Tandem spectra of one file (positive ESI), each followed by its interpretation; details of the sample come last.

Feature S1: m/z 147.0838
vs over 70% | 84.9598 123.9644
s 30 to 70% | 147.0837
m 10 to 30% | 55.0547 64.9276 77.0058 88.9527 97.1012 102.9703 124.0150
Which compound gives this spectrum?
Ion formula probably C7H15OS+. A better scan would help confirm this. Some main peaks are unassigned, so the spectrum may be mixed. tR 8.4 min.

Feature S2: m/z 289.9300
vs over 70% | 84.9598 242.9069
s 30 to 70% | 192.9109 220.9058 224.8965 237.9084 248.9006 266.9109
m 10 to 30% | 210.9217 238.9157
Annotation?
Reads as inorganic or metal-containing ion. tR 8.4 min.

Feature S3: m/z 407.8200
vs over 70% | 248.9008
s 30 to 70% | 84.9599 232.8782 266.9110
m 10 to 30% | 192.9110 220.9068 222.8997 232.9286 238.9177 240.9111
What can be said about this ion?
Reads as inorganic or metal-containing ion. tR 8.4 min.

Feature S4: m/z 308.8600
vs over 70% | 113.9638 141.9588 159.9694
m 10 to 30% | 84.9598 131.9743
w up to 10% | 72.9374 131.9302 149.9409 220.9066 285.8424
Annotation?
Reads as inorganic or metal-containing ion. tR 8.4 min.

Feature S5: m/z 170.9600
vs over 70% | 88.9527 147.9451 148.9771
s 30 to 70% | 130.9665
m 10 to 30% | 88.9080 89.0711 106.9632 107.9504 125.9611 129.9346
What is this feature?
Reads as inorganic or metal-containing ion. tR 8.4 min.

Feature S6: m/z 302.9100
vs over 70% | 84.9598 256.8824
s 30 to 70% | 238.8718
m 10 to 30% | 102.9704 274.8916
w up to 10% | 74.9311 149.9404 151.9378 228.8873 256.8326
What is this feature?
Reads as inorganic or metal-containing ion. tR 8.4 min.

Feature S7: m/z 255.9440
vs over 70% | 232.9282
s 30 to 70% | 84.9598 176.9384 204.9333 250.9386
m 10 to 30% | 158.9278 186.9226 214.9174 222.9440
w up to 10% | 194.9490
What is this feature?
Reads as inorganic or metal-containing ion. tR 8.3 min.

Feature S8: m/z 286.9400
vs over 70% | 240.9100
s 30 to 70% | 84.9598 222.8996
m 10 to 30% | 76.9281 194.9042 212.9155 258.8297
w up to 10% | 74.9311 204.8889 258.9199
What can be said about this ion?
Reads as inorganic or metal-containing ion. tR 8.4 min.

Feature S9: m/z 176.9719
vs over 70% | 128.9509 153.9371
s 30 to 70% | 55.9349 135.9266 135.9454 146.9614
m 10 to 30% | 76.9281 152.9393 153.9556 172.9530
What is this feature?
Reads as inorganic or metal-containing ion. tR 8.4 min.

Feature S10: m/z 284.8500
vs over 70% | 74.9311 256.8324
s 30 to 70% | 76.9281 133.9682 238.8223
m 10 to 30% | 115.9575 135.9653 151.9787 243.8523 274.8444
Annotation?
Reads as inorganic or metal-containing ion. tR 8.4 min.

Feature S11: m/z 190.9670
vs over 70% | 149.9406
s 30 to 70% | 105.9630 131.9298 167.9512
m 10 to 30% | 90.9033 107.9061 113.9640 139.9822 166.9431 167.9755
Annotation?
Reads as inorganic or metal-containing ion. tR 8.4 min.

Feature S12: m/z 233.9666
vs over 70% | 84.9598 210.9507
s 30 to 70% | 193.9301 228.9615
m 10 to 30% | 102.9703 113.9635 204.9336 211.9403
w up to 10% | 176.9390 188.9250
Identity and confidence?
Reads as inorganic or metal-containing ion. tR 8.4 min.

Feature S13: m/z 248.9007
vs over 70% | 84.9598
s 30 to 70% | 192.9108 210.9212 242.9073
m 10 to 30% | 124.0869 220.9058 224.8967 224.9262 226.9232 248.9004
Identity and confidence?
Reads as inorganic or metal-containing ion. tR 8.4 min.

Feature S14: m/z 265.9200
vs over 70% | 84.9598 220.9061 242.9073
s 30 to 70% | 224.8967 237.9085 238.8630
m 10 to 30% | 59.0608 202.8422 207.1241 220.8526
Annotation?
Reads as inorganic or metal-containing ion. tR 8.4 min.

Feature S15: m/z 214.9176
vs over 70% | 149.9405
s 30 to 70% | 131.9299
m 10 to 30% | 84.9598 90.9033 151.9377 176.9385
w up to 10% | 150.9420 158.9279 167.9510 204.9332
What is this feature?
Reads as inorganic or metal-containing ion. tR 8.4 min.

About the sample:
Mass spectrometer: Q Exactive
Preparation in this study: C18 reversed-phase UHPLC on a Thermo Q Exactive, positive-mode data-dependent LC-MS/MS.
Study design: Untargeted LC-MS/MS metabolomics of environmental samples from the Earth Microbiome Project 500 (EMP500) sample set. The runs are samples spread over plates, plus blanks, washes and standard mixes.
Run type: standard
Material: standard mix
Method: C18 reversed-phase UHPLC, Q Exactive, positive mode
Data set: EMP 500 Metabolomics
Repository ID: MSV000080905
